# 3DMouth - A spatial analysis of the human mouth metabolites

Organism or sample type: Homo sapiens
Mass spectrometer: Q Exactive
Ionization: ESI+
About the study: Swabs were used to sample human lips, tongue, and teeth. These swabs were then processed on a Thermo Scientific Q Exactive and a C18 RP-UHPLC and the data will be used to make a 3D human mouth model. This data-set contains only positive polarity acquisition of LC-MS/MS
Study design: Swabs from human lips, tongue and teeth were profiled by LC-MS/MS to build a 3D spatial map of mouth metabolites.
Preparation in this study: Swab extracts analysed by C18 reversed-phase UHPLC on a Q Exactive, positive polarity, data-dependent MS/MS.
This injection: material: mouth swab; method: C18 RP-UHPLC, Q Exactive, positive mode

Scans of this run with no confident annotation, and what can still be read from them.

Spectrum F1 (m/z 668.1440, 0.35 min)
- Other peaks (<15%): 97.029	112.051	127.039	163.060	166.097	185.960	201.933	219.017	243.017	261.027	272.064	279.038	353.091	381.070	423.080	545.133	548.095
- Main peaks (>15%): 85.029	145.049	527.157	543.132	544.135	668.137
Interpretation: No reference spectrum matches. No formula scored well. By mass alone: 112.051 C4H6N3O+, 97.029 C5H5O2+, 85.029 C4H5O2+.

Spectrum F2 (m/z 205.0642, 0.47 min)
- Other peaks (<15%): 84.046	90.948	91.055 [C7H7+]	116.018	116.965 [C3HO3S+]	134.975	135.093	138.056	145.049	147.081	148.087	162.024	162.104	179.003	181.982	188.041	188.081
- Main peaks (>15%): 85.011 [C4H5S+]	85.029 [C4H5O2+]	102.038 [C4H8NS+]	102.055 [C4H8NO2+]	116.107	149.073	192.964	199.993	205.068
Interpretation: C7H13N2O3S+; most likely C7H12N2O3S as [M+H]+. No structure assigned. Likely class: Carboxylic acids and derivatives. This scan alone may not settle the call. Estimated probability 0.76.

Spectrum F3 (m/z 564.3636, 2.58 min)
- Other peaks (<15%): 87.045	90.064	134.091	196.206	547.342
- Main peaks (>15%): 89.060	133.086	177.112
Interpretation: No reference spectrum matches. Candidate ion formulas, none certain: C30H50N3O7+, score 0.18; C28H55NO8P+, score 0.12. By mass alone: 89.060 C4H9O2+, 87.045 C4H7O2+.

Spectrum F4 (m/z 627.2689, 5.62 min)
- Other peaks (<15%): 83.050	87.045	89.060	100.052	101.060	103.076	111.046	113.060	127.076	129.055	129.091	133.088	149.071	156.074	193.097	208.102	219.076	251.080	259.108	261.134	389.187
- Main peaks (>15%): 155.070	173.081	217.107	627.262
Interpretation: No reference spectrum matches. No formula scored well. By mass alone: 127.076 C7H11O2+, 113.060 C6H9O2+, 103.076 C5H11O2+, 101.060 C5H9O2+, 89.060 C4H9O2+, 87.045 C4H7O2+, 83.050 C5H7O+.

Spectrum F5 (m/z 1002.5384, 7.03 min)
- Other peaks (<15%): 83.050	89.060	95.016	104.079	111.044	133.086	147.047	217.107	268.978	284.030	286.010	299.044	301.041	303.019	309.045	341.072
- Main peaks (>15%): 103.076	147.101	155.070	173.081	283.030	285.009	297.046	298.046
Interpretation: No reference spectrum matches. No formula scored well. By mass alone: 103.076 C5H11O2+, 89.060 C4H9O2+.

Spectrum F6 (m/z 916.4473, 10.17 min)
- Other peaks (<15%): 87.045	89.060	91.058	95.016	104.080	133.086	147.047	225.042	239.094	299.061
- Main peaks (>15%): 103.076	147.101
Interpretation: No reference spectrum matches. No formula scored well. By mass alone: 103.076 C5H11O2+, 89.060 C4H9O2+.

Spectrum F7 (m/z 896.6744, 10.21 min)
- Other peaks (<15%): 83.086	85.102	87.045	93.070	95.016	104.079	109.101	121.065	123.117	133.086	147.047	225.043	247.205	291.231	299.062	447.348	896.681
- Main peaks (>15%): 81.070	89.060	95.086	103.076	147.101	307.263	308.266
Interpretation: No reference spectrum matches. No formula scored well. By mass alone: 123.117 C9H15+, 109.101 C8H13+, 95.086 C7H11+, 89.060 C4H9O2+, 87.045 C4H7O2+, 85.102 C6H13+, 81.070 C6H9+.

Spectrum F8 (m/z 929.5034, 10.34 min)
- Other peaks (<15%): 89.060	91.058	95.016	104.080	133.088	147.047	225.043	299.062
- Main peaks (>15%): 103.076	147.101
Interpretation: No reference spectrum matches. No formula scored well. By mass alone: 103.076 C5H11O2+, 89.060 C4H9O2+.
